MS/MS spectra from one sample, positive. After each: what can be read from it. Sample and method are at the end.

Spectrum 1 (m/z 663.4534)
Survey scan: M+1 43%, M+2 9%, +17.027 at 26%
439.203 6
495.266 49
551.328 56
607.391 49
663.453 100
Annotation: [M+H]+ of C42H63O4P, probably Tris(2,4-di-tert-butylphenyl)phosphate, CC(C)(C)c1ccc(OP(=O)(Oc2ccc(C(C)(C)C)cc2C(C)(C)C)Oc2ccc(C(C)(C)C)cc2C(C)(C)C)c(C(C)(C)C)c1. Class: Organic phosphoric acids and derivatives. Retention time: 445 s. Energy setting: 21.
Peaks:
  663.453: precursor
  607.391: C38H56O4P+ (C4H8 lost)
  551.328: C34H48O4P+
  495.266: C30H40O4P+
  439.203: C26H32O4P+
Chance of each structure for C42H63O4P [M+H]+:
  Tris(2,4-di-tert-butylphenyl)phosphate, CC(C)(C)c1ccc(OP(=O)(Oc2ccc(C(C)(C)C)cc2C(C)(C)C)Oc2ccc(C(C)(C)C)cc2C(C)(C)C)c(C(C)(C)C)c1 0.81
  none of these 0.19

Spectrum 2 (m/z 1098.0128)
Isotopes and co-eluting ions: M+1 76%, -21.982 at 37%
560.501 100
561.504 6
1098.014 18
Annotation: Composition C68H134N2NaO6+; not identified further. Another ion of the same compound would help confirm this. Some main peaks are unassigned, so the spectrum may be mixed. Retention time: 445 s. Energy setting: 21.

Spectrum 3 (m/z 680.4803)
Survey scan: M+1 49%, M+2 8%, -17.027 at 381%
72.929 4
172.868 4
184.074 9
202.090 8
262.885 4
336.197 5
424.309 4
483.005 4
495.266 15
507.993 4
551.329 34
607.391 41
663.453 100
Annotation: [M+NH4]+ of C42H63O4P, probably Tris(2,4-di-tert-butylphenyl)phosphate, CC(C)(C)c1ccc(OP(=O)(Oc2ccc(C(C)(C)C)cc2C(C)(C)C)Oc2ccc(C(C)(C)C)cc2C(C)(C)C)c(C(C)(C)C)c1. Class: Organic phosphoric acids and derivatives. Retention time: 445 s. Energy setting: 21.
Peaks:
  663.453: C42H64O4P+ (NH3 lost)
  607.391: C38H56O4P+ (C4H11N lost)
  551.329: C34H48O4P+
  495.266: C30H40O4P+
  184.074: C5H15NO4P+
Chance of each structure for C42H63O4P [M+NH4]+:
  Tris(2,4-di-tert-butylphenyl)phosphate, CC(C)(C)c1ccc(OP(=O)(Oc2ccc(C(C)(C)C)cc2C(C)(C)C)Oc2ccc(C(C)(C)C)cc2C(C)(C)C)c(C(C)(C)C)c1 0.71
  none of these 0.29

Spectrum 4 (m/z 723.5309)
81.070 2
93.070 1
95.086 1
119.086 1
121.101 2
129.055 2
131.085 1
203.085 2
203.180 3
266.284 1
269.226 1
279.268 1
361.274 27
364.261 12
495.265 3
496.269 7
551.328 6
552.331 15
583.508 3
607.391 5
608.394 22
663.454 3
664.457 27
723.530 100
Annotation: Precursor loses C3H9N to 664.457. No confident formula. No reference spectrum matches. Retention time: 446 s. Energy setting: 21.

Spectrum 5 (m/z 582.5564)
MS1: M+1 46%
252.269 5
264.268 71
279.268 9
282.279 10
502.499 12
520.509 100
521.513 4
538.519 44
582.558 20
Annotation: Tentative formulas, best first: C35H72N3O3+ 0.34. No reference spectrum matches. Retention time: 446 s. Energy setting: 21.

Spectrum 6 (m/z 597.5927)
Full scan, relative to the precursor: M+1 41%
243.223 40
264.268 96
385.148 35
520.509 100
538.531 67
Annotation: Ion formula probably C37H77N2O3+. Retention time: 446 s. Energy setting: 21.
Peaks:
  520.509: C34H66NO2+ (C3H11NO lost)
  264.268: C18H34N+

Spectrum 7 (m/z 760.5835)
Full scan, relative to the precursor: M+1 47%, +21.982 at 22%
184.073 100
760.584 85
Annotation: C42H83NO8P+; most likely C42H82NO8P as [M+H]+. No structure assigned. Class: Glycerophospholipids. Retention time: 446 s. Energy setting: 21.
Peaks:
  760.584: precursor
  184.073: C5H15NO4P+

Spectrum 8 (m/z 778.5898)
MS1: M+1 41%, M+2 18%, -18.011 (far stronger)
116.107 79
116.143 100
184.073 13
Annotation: No confident formula. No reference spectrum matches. Retention time: 448 s. Energy setting: 21.

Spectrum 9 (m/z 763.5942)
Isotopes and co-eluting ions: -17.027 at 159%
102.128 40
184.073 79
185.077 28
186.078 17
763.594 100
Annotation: Ion formula probably C41H84N2O8P+. Retention time: 448 s. Energy setting: 21.
Peaks:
  763.594: precursor
  184.073: C5H15NO4P+
  102.128: C6H16N+

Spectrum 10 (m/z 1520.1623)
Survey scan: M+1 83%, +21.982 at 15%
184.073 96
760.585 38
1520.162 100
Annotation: Probably PC 34:1, C42H82NO8P, as [2M+H]+. Another ion of the same compound would help confirm this. Retention time: 449 s. Energy setting: 21.
Peaks:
  1520.162: precursor
  184.073: C5H15NO4P+

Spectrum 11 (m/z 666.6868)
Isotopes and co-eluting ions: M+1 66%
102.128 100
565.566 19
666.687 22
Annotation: Tentative formulas, best first: C42H88N3O2+ 0.55. Assuming C42H88N3O2+: peaks explained: 565.566 C36H73N2O2+, 102.128 C6H16N+. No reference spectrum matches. Retention time: 449 s. Energy setting: 21.

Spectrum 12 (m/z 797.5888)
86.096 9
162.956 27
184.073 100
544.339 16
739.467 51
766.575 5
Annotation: Ion formula probably C45H83NO8P+. Retention time: 450 s. Energy setting: 21.

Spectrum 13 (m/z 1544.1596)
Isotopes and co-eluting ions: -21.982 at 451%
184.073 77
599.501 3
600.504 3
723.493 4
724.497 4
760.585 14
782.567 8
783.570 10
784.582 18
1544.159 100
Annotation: Ion formula probably C86H165N2O16P2+. Retention time: 450 s. Energy setting: 21.
Peaks:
  1544.159: precursor
  184.073: C5H15NO4P+

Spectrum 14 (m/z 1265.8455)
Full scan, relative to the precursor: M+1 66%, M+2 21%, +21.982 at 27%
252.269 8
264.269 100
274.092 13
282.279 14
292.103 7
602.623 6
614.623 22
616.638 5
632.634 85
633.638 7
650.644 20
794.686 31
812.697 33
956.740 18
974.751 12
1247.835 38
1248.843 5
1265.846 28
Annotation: C65H121N2O21+; most likely C65H120N2O21 as [M+H]+. No structure assigned. Class: Sphingolipids. Retention time: 451 s. Energy setting: 21.
Peaks:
  1265.846: precursor
  1247.835: C65H119N2O20+ (H2O lost)
  974.751: C54H104NO13+
  956.740: C54H102NO12+
  812.697: C48H94NO8+
  794.686: C48H92NO7+
  292.103: C11H18NO8+
  282.279: C18H36NO+
  274.092: C11H16NO7+
  264.269: C18H34N+
  252.269: C17H34N+
Chance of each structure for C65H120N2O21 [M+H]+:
  GM3 d18:1/24:0, CCCCCCCCCCCCCC=CC(O)C(COC1OC(CO)C(OC2OC(CO)C(O)C(OC3(C(=O)O)CC(O)C(NC(C)=O)C(C(O)C(O)CO)O3)C2O)C(O)C1O)NC(=O)CCCCCCCCCCCCCCCCCCCCCCC 0.14
  none of these 0.86

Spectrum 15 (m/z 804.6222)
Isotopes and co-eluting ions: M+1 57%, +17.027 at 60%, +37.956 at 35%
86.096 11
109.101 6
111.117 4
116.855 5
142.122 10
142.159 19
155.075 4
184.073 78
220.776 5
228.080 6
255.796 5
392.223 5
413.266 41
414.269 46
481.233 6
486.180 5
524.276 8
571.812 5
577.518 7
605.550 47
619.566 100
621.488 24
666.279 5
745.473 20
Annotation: No confident formula. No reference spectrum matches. Retention time: 451 s. Energy setting: 21.

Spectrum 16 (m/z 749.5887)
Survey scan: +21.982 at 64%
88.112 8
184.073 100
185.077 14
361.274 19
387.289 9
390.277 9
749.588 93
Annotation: Lipid PC 33:0 (C41H82NO8P, [M+H]+); chains and positions are not fixed. What was isolated is the M+1 isotope of that ion. Retention time: 452 s. Energy setting: 21.

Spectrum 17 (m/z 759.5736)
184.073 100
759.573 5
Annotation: Composition C42H81NO8P+; not identified further. Class: Glycerophospholipids. What was isolated is the M+1 isotope of that ion. Retention time: 455 s. Energy setting: 21.

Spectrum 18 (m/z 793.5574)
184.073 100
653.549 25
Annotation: Composition C45H79NO8P+; not identified further. Class: Glycerophospholipids. What was isolated is the M+1 isotope of that ion. The spectrum may be mixed. Retention time: 456 s. Energy setting: 21.

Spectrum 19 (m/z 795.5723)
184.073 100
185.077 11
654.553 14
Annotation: Composition C45H81NO8P+; not identified further. Class: Glycerophospholipids. What was isolated is the M+1 isotope of that ion. The spectrum may be mixed. Retention time: 457 s. Energy setting: 21.

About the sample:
Source: Homo sapiens; human cytomegalovirus
MS platform: Thermo Orbitrap Exploris 240
Time: 72 hours post infection
Strain: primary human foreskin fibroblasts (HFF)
Treatment: HCMV infection with vehicle (water)
Method: positive mode, reversed phase C18
Material: cultured primary fibroblast cells
Sample: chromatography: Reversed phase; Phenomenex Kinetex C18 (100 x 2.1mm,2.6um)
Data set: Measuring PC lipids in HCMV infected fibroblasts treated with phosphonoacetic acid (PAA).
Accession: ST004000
